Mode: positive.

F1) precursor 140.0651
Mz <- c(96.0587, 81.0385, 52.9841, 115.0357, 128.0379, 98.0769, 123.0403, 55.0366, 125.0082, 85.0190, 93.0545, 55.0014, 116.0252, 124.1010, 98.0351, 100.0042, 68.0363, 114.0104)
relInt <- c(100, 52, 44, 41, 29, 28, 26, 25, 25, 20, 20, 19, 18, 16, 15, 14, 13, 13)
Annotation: Unassigned. Retention 55 s.

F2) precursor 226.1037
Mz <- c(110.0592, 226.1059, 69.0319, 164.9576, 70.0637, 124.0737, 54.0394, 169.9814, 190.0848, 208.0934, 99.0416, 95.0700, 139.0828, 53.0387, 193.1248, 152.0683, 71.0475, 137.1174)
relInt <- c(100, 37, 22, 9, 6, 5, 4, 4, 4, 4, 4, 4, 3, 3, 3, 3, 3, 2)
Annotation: Tentative composition C9H17NNaO4+. Retention 29 s.
Assigned peaks: 226.1059 C9H17NNaO4+ precursor; 110.0592 C6H8NO+ (C3H9NaO3 lost); 70.0637 C4H8N+ (C5H9NaO4 lost)

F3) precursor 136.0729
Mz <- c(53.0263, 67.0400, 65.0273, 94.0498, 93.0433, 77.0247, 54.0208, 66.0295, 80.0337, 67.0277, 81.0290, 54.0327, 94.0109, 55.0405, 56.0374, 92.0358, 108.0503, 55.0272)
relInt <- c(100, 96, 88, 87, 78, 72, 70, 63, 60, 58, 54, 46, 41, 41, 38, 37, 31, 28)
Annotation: By mass alone: 67.0277 C3H3N2+, 54.0327 C3H4N+. Retention 52 s.

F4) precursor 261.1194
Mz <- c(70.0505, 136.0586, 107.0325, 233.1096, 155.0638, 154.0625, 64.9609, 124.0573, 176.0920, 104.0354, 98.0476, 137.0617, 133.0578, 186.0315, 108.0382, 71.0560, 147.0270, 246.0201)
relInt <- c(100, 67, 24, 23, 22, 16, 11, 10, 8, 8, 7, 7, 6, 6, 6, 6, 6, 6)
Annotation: Tentative composition C14H17N2O3+. This scan alone may not settle the call. Retention 56 s.

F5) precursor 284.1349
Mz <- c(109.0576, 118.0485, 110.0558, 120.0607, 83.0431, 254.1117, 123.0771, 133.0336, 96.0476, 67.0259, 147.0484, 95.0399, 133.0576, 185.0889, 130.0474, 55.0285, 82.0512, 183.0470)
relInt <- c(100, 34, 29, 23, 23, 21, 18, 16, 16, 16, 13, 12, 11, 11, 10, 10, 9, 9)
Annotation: By mass alone: 118.0485 C4H8NO3+, 55.0285 C2H3N2+. Retention 34 s.

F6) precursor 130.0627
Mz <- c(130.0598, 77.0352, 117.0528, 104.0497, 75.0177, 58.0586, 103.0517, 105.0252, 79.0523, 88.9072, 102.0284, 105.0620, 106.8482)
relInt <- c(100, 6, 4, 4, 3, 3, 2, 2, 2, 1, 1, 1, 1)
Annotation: Mass differences fit HCN to 103.0517. Retention 62 s.

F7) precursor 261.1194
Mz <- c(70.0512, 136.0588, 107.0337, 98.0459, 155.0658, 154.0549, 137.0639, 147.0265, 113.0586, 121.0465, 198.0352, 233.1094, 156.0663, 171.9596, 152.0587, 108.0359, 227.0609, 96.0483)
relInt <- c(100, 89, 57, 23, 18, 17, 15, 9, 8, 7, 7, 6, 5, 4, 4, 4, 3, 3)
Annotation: Tentative composition C14H17N2O3+. This scan alone may not settle the call. Some main peaks are unassigned, so the spectrum may be mixed. Retention 58 s.

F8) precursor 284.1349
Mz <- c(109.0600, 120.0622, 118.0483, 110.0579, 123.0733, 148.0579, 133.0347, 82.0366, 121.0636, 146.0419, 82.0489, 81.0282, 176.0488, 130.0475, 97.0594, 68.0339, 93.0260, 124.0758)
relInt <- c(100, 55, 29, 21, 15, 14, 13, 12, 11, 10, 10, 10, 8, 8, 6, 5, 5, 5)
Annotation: By mass alone: 118.0483 C4H8NO3+. Retention 33 s.

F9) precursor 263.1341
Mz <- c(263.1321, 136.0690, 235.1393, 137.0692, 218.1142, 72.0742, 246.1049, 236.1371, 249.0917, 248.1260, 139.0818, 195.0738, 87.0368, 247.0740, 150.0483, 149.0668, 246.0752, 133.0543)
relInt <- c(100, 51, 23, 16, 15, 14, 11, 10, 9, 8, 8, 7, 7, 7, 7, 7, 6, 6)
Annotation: Mass differences fit CO to 235.1393, CH3NO to 218.1142. Retention 63 s.

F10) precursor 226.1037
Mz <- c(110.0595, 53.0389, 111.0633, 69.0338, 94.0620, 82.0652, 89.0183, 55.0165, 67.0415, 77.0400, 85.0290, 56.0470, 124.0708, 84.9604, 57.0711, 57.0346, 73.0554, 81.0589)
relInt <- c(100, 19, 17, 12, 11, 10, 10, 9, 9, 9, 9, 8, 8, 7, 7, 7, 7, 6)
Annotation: Tentative composition C9H17NNaO4+. This scan alone may not settle the call. Retention 29 s.
Assigned peaks: 110.0595 C6H8NO+ (C3H9NaO3 lost); 94.0620 C4H9NNa+ (C5H8O4 lost); 85.0290 C4H5O2+ (C5H12NNaO2 lost); 82.0652 C5H8N+ (C4H9NaO4 lost); 69.0338 C4H5O+ (C5H12NNaO3 lost); 57.0711 C4H9+ (C5H8NNaO4 lost); 57.0346 C3H5O+ (C6H12NNaO3 lost); 53.0389 C4H5+ (C5H12NNaO4 lost)

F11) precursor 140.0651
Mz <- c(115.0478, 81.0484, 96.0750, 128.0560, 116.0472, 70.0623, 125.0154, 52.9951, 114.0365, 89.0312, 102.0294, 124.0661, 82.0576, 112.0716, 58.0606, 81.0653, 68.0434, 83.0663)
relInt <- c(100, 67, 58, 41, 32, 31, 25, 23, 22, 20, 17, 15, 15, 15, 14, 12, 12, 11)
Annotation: Mass differences fit CO2 to 96.0750. Retention 63 s.

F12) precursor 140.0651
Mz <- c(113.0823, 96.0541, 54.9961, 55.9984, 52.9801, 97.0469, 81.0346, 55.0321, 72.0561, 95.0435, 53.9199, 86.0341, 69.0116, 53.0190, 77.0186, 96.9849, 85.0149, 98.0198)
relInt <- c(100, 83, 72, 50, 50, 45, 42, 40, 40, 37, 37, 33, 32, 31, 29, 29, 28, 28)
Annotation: Mass differences fit CH3NO to 95.0435, 3 H2O to 86.0341. Retention 46 s.

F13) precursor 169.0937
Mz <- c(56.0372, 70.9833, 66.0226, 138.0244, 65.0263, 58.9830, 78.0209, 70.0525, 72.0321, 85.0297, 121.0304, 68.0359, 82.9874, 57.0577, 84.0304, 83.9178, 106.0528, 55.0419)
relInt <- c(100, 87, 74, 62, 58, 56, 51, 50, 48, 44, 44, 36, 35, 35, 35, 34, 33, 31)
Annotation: Not annotated. Retention 41 s.

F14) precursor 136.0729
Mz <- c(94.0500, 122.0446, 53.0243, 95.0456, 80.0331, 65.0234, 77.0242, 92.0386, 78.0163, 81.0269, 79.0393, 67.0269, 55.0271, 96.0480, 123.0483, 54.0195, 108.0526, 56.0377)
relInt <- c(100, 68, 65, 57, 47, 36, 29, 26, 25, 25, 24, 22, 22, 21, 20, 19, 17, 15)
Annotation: Not annotated. Retention 33 s.

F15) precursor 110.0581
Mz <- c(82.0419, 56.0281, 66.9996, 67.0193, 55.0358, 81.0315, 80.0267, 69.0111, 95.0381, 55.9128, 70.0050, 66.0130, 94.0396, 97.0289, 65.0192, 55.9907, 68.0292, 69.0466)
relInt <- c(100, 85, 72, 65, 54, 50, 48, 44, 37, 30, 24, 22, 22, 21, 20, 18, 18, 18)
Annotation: Unassigned. Retention 46 s.

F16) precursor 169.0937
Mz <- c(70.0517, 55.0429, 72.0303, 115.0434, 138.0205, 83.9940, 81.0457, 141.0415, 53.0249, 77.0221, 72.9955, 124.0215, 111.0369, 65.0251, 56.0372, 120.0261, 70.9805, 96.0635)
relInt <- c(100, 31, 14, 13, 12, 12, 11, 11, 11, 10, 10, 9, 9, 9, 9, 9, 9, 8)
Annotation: No confident match or formula. Retention 39 s.

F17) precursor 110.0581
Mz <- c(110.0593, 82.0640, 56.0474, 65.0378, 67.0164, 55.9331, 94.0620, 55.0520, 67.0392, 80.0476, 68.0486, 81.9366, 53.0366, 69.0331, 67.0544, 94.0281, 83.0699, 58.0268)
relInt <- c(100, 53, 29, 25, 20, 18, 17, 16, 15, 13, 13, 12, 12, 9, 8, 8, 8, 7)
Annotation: Mass differences fit CO to 82.0640, CH2O to 80.0476, C2H2O to 68.0486, CH3NO to 65.0378. Retention 43 s.

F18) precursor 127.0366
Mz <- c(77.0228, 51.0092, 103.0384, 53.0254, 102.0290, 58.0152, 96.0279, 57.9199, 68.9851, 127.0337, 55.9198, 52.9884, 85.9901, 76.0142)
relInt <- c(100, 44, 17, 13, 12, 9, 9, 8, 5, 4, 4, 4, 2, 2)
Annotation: By mass alone: 103.0384 C4H7O3+, 77.0228 C2H5O3+. Retention 56 s.

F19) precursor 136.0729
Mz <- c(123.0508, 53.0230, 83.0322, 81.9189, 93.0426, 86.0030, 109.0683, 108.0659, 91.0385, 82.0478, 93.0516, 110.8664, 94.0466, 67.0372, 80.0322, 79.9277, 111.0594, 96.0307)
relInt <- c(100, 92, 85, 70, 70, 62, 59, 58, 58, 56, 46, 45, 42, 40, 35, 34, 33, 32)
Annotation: By mass alone: 91.0385 C3H7O3+. Retention 34 s.

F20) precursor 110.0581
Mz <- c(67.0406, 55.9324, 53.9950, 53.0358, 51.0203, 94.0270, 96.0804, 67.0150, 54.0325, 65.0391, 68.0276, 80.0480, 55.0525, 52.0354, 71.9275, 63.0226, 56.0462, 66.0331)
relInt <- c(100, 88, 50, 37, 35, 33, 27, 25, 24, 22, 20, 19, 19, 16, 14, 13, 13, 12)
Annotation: Mass differences fit CH2O to 80.0480, C4H8 to 53.9950. By mass alone: 55.0525 C4H7+, 54.0325 C3H4N+. Retention 43 s.

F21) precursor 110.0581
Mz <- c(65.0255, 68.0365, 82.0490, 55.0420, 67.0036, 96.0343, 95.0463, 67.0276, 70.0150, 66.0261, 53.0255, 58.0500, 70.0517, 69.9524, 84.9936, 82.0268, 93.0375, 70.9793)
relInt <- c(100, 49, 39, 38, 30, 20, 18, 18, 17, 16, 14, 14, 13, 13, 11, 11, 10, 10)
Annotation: Mass differences fit C2H4 to 82.0268. By mass alone: 67.0276 C3H3N2+. Retention 58 s.

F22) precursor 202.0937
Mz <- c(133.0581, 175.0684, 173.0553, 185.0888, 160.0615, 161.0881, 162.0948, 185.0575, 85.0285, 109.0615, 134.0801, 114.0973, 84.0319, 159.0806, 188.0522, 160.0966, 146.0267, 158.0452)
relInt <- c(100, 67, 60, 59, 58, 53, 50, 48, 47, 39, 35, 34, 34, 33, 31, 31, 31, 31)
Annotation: By mass alone: 134.0801 C5H12NO3+. Retention 41 s.

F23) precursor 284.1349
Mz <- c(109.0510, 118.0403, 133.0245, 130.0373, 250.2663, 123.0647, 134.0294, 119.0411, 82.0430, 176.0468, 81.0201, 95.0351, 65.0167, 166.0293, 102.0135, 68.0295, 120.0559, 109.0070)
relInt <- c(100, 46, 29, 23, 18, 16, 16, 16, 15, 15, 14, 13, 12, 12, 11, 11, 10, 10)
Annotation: No annotation. Retention 50 s.

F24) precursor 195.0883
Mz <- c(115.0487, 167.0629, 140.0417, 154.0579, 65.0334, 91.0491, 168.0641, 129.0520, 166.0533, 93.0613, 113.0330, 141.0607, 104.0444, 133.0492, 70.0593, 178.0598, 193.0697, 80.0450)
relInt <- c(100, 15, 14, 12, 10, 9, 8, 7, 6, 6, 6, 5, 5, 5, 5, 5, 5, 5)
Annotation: Formula candidates: C8H11N4O2+ (score 0.68, explains 58%). If right, neutral C8H10N4O2, [M+H]+. Under C8H11N4O2+: fragments: 178.0598 C8H8N3O2+, 133.0492 C6H5N4+, 115.0487 C4H7N2O2+, 113.0330 C4H5N2O2+, 91.0491 C2H7N2O2+. Retention 68 s.

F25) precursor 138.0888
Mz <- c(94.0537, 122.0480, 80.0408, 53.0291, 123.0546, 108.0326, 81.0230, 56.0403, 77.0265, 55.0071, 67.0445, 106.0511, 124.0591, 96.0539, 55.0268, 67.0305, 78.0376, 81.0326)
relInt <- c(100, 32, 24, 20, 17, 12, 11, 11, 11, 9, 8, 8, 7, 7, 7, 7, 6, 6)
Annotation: No annotation. Retention 36 s.

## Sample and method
Sample origin: Antarctic bacteria
Acquired on: Agilent QTOF
This injection: medium: M2; treatment: sodium nitroprusside (SNP)
Title: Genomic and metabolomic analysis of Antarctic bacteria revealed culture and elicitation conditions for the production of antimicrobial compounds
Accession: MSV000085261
